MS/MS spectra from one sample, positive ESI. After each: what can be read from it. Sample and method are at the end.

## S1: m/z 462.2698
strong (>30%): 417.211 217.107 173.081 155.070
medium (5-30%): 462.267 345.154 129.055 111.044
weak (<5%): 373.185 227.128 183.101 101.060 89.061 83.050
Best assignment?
Neutral losses: C2H7N to 417.211. Ranked ion formulas (unconfirmed): C22H40NO9+ 0.46. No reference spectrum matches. Elutes at 277 s.

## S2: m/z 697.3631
strong (>30%): 173.081 [C8H13O4+] 155.070 89.060 [C4H9O2+]
medium (5-30%): 433.205 [C20H33O10+] 389.180 [C18H29O9+] 261.133 [C12H21O6+] 217.107 [C10H17O5+] 156.073 137.060 [C8H9O2+] 133.086 129.055 [C6H9O3+] 111.044 [C6H7O2+] 87.045 [C4H7O2+] 83.050 [C5H7O+]
What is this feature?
Ion formula probably C32H57O16+. Another ion of the same compound would help confirm this. Elutes at 264 s.

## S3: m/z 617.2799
strong (>30%): 617.278 [precursor] 217.107 173.081 [C8H13O4+] 155.070 111.044 [C6H7O2+]
medium (5-30%): 433.206 389.180 229.107 219.076 156.074 129.055 [C6H9O3+] 103.076 [C5H11O2+] 89.060 [C4H9O2+] 83.050 [C5H7O+]
Annotation?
Likely formula C27H46O14 ([M+Na]+, ion C27H46NaO14+). Another ion of the same compound would help confirm this. Elutes at 268 s.

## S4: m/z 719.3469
strong (>30%): 719.345 [precursor]
medium (5-30%): 133.086 89.060 [C4H9O2+]
weak (<5%): 673.236 457.138 361.117 [C15H21O10+] 273.064 [C11H13O8+] 251.079 177.112 [C8H17O4+] 155.070 124.081 103.076 [C5H11O2+] 102.068 87.045 [C4H7O2+]
Identity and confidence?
Likely formula C32H56O16 ([M+Na]+, ion C32H56NaO16+). Another ion of the same compound would help confirm this. Elutes at 263 s.

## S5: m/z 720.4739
strong (>30%): 147.102 [C7H15O3+] 133.086 103.076 [C5H11O2+] 89.060 [C4H9O2+]
medium (5-30%): 177.112 [C8H17O4+] 104.079 87.045 [C4H7O2+]
weak (<5%): 191.128 148.105 134.089 131.070 117.091 107.071 90.063
What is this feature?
Likely formula C33H66O15 ([M+NH4]+, ion C33H70NO15+). Elutes at 271 s.

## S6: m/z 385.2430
strong (>30%): 133.086 103.076 [C5H11O2+] 89.060 [C4H9O2+]
medium (5-30%): 177.112 [C8H17O4+] 147.102 [C7H15O3+] 104.079
weak (<5%): 236.080 155.070 148.105 134.089 117.091 107.071 90.064 87.045 [C4H7O2+]
Best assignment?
Tentatively COCCOCCOCCOCCOCCOCCOCCOCCO (C17H36O9, [M+H]+). Class: Organooxygen compounds. Elutes at 257 s.
Candidates for C17H36O9 [M+H]+, with the chance of each: 0.53 COCCOCCOCCOCCOCCOCCOCCOCCO; 0.47 something else

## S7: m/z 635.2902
strong (>30%): 401.180 [C19H29O9+] 217.107 [C10H17O5+] 173.081 [C8H13O4+] 155.070 129.055 [C6H9O3+] 111.044 [C6H7O2+]
medium (5-30%): 617.280 [C29H45O14+] 229.107 [C11H17O5+] 185.081 [C9H13O4+] 156.074 133.086 101.060 [C5H9O2+] 89.060 [C4H9O2+] 83.050 [C5H7O+]
Annotation?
Likely formula C29H46O15 ([M+H]+, ion C29H47O15+). Elutes at 265 s.

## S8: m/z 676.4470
strong (>30%): 147.102 [C7H15O3+] 133.086 103.076 [C5H11O2+] 89.060 [C4H9O2+]
medium (5-30%): 177.112 [C8H17O4+] 104.079 87.045 [C4H7O2+]
weak (<5%): 191.128 148.105 134.089 131.070 117.091 107.071 90.063
What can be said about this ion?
Likely formula C31H62O14 ([M+NH4]+, ion C31H66NO14+). Elutes at 270 s.

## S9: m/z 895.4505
strong (>30%): 895.450 [precursor]
weak (<5%): 173.083 [C8H13O4+] 155.070 133.087 89.060 [C4H9O2+]
Identity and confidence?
Ion formula probably C40H72NaO20+. Another ion of the same compound would help confirm this. Elutes at 267 s.

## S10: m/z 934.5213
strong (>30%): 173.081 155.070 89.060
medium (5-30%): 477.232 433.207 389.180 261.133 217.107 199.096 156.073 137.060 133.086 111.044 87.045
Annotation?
Small ions: 89.060 C4H9O2+, 87.045 C4H7O2+. No confident formula. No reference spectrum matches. Elutes at 266 s.

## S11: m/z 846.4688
strong (>30%): 173.081 [C8H13O4+] 155.070 89.060 [C4H9O2+]
medium (5-30%): 477.233 [C22H37O11+] 433.206 389.180 [C18H29O9+] 261.133 [C12H21O6+] 217.107 [C10H17O5+] 199.096 [C10H15O4+] 181.086 [C10H13O3+] 156.073 137.060 [C8H9O2+] 133.086 111.044 [C6H7O2+]
Best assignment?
Ion formula probably C38H72NO19+. Elutes at 264 s.

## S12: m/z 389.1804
strong (>30%): 389.180 [precursor] 155.070
medium (5-30%): 217.107 [C10H17O5+] 173.081 [C8H13O4+] 156.073 127.075 [C7H11O2+] 111.044 [C6H7O2+] 83.050 [C5H7O+]
weak (<5%): 345.154 [C16H25O8+] 261.133 [C12H21O6+] 174.084 149.023 129.055 101.060
What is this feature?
[M+H]+ of C18H28O9; a weak lead is 1,4,7,14,17-pentaoxacyclotricosane-8,13,18,23-tetrone, O=C1CCCCC(=O)OCCOC(=O)CCCCC(=O)OCCOCCO1 or something close to it. Elutes at 260 s.
Candidates for C18H28O9 [M+H]+, with the chance of each: 0.38 1,4,7,14,17-pentaoxacyclotricosane-8,13,18,23-tetrone, O=C1CCCCC(=O)OCCOC(=O)CCCCC(=O)OCCOCCO1; 0.62 something else

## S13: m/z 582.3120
strong (>30%): 477.233 [C22H37O11+] 173.081 [C8H13O4+] 155.070
medium (5-30%): 478.236 434.210 433.206 [C20H33O10+] 389.180 [C18H29O9+] 261.133 [C12H21O6+] 217.107 [C10H17O5+] 156.074 137.060 [C8H9O2+] 111.044 [C6H7O2+] 89.060 [C4H9O2+]
weak (<5%): 129.055 [C6H9O3+]
What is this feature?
Ion formula probably C26H48NO13+. Elutes at 269 s.

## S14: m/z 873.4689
strong (>30%): 173.081 [C8H13O4+] 155.070 89.060 [C4H9O2+]
medium (5-30%): 477.232 433.207 [C20H33O10+] 389.180 [C18H29O9+] 261.133 [C12H21O6+] 217.107 [C10H17O5+] 199.096 [C10H15O4+] 156.073 137.060 [C8H9O2+] 133.086 111.044 [C6H7O2+] 83.050 [C5H7O+]
Best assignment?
Ion formula probably C40H73O20+. Another ion of the same compound would help confirm this. Elutes at 267 s.

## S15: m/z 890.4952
strong (>30%): 217.107 [C10H17O5+] 173.081 [C8H13O4+] 155.070 89.060 [C4H9O2+]
medium (5-30%): 477.233 433.206 389.180 [C18H29O9+] 261.133 [C12H21O6+] 199.096 [C10H15O4+] 181.086 [C10H13O3+] 156.073 137.060 [C8H9O2+] 133.086 111.044 [C6H7O2+]
What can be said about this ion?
Ion formula probably C40H76NO20+. Elutes at 264 s.

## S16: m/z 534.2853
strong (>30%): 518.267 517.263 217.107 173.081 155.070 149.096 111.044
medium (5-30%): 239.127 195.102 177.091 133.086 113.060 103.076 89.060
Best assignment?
Neutral losses: NH3 to 517.263. Small ions: 89.060 C4H9O2+. No confident formula. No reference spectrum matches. Elutes at 275 s.

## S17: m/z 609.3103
strong (>30%): 173.081 [C8H13O4+] 155.070 89.060 [C4H9O2+]
medium (5-30%): 433.207 [C20H33O10+] 389.180 [C18H29O9+] 261.133 [C12H21O6+] 217.107 [C10H17O5+] 156.074 149.071 133.086 129.055 [C6H9O3+] 123.092 111.044 [C6H7O2+] 83.050 [C5H7O+]
Identity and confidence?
Ion formula probably C28H49O14+. Elutes at 260 s.

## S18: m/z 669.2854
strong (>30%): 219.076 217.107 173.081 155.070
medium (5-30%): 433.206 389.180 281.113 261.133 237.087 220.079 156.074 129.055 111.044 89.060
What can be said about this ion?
Small ions: 89.060 C4H9O2+. No confident formula. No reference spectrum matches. Elutes at 277 s.

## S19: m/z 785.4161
strong (>30%): 173.081 [C8H13O4+] 155.070
medium (5-30%): 477.233 [C22H37O11+] 433.206 [C20H33O10+] 389.180 [C18H29O9+] 261.133 [C12H21O6+] 217.107 [C10H17O5+] 199.096 [C10H15O4+] 156.073 137.060 [C8H9O2+] 133.086 111.044 [C6H7O2+] 89.060 [C4H9O2+] 83.050 [C5H7O+]
Which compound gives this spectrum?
Ion formula probably C36H65O18+. Another ion of the same compound would help confirm this. Elutes at 262 s.

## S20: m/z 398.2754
strong (>30%): 147.102 [C7H15O3+] 103.076 [C5H11O2+]
medium (5-30%): 398.275 [precursor] 149.071 133.086 129.091 [C7H13O2+] 104.079 89.060 [C4H9O2+] 87.045 [C4H7O2+]
weak (<5%): 155.070 148.105 117.091 111.046 85.065 [C5H9O+]
What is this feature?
Tentatively C=CCOCCOCCOCCOCCOCCOCCOCCOC (C18H36O8, [M+NH4]+). This scan alone may not settle the call. Elutes at 265 s.
Candidates for C18H36O8 [M+NH4]+, with the chance of each: 0.61 C=CCOCCOCCOCCOCCOCCOCCOCCOC; 0.39 something else

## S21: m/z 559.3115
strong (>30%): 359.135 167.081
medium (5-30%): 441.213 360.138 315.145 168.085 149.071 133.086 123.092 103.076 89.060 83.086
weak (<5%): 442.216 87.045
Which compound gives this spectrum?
Small ions: 89.060 C4H9O2+, 83.086 C6H11+. No confident formula. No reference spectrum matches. Elutes at 263 s.

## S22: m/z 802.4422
strong (>30%): 217.107 [C10H17O5+] 173.081 [C8H13O4+] 155.070
medium (5-30%): 521.259 [C24H41O12+] 477.232 [C22H37O11+] 433.206 389.180 [C18H29O9+] 261.133 [C12H21O6+] 199.096 [C10H15O4+] 156.073 137.060 [C8H9O2+] 133.086 111.044 [C6H7O2+] 89.060 [C4H9O2+]
What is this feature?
Ion formula probably C36H68NO18+. Elutes at 261 s.

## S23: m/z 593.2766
strong (>30%): 217.107 [C10H17O5+] 155.070 123.092 99.044 [C5H7O2+]
medium (5-30%): 433.206 [C20H33O10+] 315.143 [C15H23O7+] 261.133 [C12H21O6+] 173.081 [C8H13O4+] 156.073 149.071 133.086 111.044 [C6H7O2+] 101.060 [C5H9O2+] 89.060 [C4H9O2+]
Best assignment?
Ion formula probably C27H45O14+. Another ion of the same compound would help confirm this. Elutes at 264 s.

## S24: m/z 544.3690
strong (>30%): 147.101 [C7H15O3+] 133.086 103.076 [C5H11O2+] 89.060 [C4H9O2+]
medium (5-30%): 177.112 [C8H17O4+] 155.070 104.079 87.045 [C4H7O2+]
weak (<5%): 536.282 191.128 148.105 134.089 131.107 90.063
What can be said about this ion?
Likely formula C25H50O11 ([M+NH4]+, ion C25H54NO11+). Elutes at 268 s.

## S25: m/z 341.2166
strong (>30%): 133.086 103.076 [C5H11O2+] 89.060 [C4H9O2+]
medium (5-30%): 273.064 243.071 219.076 192.077 177.112 [C8H17O4+] 163.028 155.070 149.071 147.101 [C7H15O3+] 104.079
weak (<5%): 291.076
Annotation?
[M+H]+ of C15H32O8; a weak lead is COCCOCCOCCOCCOCCOCCOCCO or something close to it. Elutes at 260 s.
Candidates for C15H32O8 [M+H]+, with the chance of each: 0.48 COCCOCCOCCOCCOCCOCCOCCO; 0.52 something else

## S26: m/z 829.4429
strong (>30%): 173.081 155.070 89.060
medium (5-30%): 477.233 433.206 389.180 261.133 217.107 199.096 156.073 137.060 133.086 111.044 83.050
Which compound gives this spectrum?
Small ions: 89.060 C4H9O2+. No confident formula. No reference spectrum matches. Elutes at 265 s.

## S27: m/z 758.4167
strong (>30%): 217.107 [C10H17O5+] 173.081 [C8H13O4+] 155.070
medium (5-30%): 741.390 [C34H61O17+] 521.259 [C24H41O12+] 477.233 [C22H37O11+] 433.206 [C20H33O10+] 389.180 [C18H29O9+] 261.133 [C12H21O6+] 156.073 137.060 [C8H9O2+] 133.086 111.044 [C6H7O2+] 89.060 [C4H9O2+]
What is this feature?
Ion formula probably C34H64NO17+. Elutes at 261 s.

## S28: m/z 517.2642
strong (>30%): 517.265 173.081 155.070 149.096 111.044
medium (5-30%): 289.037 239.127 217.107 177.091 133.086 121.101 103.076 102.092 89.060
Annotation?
Small ions: 89.060 C4H9O2+. Ranked ion formulas (unconfirmed): C26H37N4O7+ 0.09. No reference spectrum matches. Elutes at 278 s.

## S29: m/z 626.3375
strong (>30%): 217.107 [C10H17O5+] 173.081 [C8H13O4+] 155.070 133.086 103.076 [C5H11O2+] 89.060 [C4H9O2+]
medium (5-30%): 609.311 [C28H49O14+] 433.206 [C20H33O10+] 389.180 [C18H29O9+] 261.133 [C12H21O6+] 177.112 [C8H17O4+] 147.102 [C7H15O3+] 111.044 [C6H7O2+] 87.045 [C4H7O2+]
Which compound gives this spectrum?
Ion formula probably C28H52NO14+. Another ion of the same compound would help confirm this. Elutes at 261 s.

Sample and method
Sample origin: Homo sapiens
Acquired on: Q Exactive
Preparation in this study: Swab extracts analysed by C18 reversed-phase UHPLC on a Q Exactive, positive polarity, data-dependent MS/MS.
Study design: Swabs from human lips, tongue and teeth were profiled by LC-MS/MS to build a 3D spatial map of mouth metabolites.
Method: C18 RP-UHPLC, Q Exactive, positive mode
Material: mouth swab
Study: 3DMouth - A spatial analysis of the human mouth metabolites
Keywords: Human, Swab, Mouth, Teeth
Accession: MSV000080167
